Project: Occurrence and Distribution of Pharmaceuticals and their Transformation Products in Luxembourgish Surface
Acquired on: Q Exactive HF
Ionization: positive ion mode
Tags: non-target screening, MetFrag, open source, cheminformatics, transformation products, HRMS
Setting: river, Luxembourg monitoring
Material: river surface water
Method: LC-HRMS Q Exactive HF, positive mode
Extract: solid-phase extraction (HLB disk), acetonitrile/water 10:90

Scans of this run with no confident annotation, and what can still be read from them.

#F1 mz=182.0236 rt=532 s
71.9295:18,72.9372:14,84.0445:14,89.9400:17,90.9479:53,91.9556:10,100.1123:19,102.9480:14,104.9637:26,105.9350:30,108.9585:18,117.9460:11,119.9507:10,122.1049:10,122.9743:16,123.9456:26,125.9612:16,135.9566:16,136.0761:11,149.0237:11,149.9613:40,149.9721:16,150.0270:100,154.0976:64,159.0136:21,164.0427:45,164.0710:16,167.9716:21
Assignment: Likely iron adduct ion: FeC4H14O4+. (p = 0.83)

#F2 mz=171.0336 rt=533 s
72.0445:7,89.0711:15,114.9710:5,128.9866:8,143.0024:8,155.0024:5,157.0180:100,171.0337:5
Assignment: Likely calcium adduct ion: CaC7H10NNa+. (p = 0.72)

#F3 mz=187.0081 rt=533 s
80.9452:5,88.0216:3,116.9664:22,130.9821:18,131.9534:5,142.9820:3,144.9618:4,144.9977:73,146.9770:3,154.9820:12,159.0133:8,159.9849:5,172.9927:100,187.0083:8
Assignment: Neutral losses: CH4O to 154.9820, C2H2O to 144.9977.

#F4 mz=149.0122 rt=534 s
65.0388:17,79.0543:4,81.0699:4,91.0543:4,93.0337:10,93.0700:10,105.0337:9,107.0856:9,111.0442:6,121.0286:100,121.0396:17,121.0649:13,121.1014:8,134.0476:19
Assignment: Not annotated.

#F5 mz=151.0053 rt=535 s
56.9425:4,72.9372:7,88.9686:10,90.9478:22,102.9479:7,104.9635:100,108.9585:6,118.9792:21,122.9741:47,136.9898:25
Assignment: Likely inorganic or metal-containing ion. (p = 0.80)

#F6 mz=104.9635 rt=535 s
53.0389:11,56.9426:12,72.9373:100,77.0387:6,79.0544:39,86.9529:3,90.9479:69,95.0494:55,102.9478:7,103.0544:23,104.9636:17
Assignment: Likely iron adduct ion: FeCH5O2+. (p = 0.97)

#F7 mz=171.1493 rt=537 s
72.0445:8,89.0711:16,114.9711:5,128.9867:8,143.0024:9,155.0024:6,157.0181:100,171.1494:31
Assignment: Ion formula probably C9H19N2O+. Some main peaks are unassigned, so the spectrum may be mixed.

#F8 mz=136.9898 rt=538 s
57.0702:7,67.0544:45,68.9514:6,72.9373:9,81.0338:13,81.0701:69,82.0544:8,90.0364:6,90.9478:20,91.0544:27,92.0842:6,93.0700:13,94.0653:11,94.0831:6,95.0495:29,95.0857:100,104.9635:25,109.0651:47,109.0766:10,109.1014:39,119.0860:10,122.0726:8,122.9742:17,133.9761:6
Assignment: Neutral losses: CH4O to 104.9635, C2H6O to 90.9478.

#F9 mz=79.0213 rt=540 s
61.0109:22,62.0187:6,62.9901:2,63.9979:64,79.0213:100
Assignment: Neutral losses: H2O to 61.0109. Best structure, with high confidence: Dimethyl sulfoxide, C[S+](C)[O-] (C2H6OS, [M+H]+). (p = 0.90).
Ranked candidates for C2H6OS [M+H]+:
- Dimethyl sulfoxide, C[S+](C)[O-]: 0.90
- other: 0.10

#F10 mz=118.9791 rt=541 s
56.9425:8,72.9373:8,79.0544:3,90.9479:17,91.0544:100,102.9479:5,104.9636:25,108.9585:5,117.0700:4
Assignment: Neutral losses: C2H4 to 90.9479.

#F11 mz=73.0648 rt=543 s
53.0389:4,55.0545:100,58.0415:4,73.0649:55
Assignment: Neutral losses: H2O to 55.0545. C4H9O+; most likely C4H8O as [M+H]+. No structure assigned. Class: Organooxygen compounds. (p = 0.95).
Ranked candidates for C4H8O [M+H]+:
- Butanone, CCC(C)=O: 0.47
- 2-methylpropanal, CC(C)C=O: 0.11
- other: 0.42

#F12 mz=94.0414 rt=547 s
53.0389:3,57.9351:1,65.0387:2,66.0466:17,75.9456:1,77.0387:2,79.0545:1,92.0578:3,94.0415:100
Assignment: Neutral losses: CO to 66.0466. Small ions: 77.0387 C6H5+, 65.0387 C5H5+, 53.0389 C4H5+.

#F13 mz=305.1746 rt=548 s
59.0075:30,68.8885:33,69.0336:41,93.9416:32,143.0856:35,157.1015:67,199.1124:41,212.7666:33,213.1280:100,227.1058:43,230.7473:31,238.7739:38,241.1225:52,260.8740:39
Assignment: Fragment formulas: 241.1225 C16H17O2+, 213.1280 C15H17O+, 199.1124 C14H15O+, 157.1015 C12H13+. Ion formula probably C18H25O4+. (p = 0.86).
Ranked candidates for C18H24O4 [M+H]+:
- COC(=O)C(C(=O)OC)=C1C=C2C=C(C)CCC2C(C)(C)C1: 0.15
- COC(=O)CCCc1cc(C)c(OC)c(C)c1C=CC(C)=O: 0.06
- CCCCc1cc(C)c2c(c1)CC(C(=O)OC)(C(=O)OC)C2: 0.04
- other: 0.75

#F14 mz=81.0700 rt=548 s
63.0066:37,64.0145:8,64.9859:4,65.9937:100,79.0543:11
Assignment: The ion is C6H9+. Possibly formed in the source.

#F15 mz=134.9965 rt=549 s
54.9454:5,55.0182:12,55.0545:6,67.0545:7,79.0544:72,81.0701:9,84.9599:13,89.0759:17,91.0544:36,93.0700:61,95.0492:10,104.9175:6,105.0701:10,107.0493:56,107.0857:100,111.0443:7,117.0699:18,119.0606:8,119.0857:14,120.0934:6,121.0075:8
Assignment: Small ions: 55.0182 C3H3O+.

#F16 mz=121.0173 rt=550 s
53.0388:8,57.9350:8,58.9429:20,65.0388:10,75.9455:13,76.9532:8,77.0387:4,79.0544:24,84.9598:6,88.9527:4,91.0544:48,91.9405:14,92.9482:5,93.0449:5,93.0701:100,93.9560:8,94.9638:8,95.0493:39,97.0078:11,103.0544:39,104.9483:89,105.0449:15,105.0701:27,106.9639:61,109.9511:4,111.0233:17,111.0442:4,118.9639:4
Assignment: No annotation.

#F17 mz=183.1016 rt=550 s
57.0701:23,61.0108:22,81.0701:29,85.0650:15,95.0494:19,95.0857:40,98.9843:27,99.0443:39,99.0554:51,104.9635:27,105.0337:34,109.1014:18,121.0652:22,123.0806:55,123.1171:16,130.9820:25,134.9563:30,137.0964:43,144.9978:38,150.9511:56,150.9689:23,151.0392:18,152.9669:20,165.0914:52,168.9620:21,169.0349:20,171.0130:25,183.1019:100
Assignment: Neutral losses: H2O to 165.0914, CH2O2 to 137.0964, C2H4O2 to 123.0806, C2H2O3 to 109.1014. The ion is C10H15O3+. This scan alone may not settle the call. (p = 0.97)

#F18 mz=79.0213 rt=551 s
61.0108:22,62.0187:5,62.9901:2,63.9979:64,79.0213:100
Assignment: Neutral losses: H2O to 61.0108. Best structure, with high confidence: Dimethyl sulfoxide, C[S+](C)[O-] (C2H6OS, [M+H]+). (p = 0.90).
Ranked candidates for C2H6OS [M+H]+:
- Dimethyl sulfoxide, C[S+](C)[O-]: 0.90
- other: 0.10

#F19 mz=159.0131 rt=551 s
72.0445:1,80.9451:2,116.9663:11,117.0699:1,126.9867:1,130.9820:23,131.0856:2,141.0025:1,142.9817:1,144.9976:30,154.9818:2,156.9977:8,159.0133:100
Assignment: Neutral losses: C2H4 to 130.9820, C3H6 to 116.9663.
